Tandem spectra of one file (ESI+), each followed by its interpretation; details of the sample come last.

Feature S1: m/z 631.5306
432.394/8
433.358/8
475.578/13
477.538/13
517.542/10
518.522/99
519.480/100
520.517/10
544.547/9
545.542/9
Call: Reads as inorganic or metal-containing ion. Confidence 0.65. Retention time: 2042 s.

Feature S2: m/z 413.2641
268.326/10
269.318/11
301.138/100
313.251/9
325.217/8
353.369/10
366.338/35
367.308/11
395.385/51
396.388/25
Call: Tentative composition C24H38NaO4+. Retention time: 2111 s.

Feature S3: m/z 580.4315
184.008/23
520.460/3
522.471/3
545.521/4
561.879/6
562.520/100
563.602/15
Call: Tentative composition C30H63NO7P+. Some main peaks are unassigned, so the spectrum may be mixed. Retention time: 2149 s.

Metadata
Source: Homo sapiens
Acquired on: LTQ Orbitrap Velos
Sample: treatment: MERS-CoV delta4b mutant infection; method: lipidomics, positive mode; time: 0 hours; material: Calu-3 2B4 cells
Project: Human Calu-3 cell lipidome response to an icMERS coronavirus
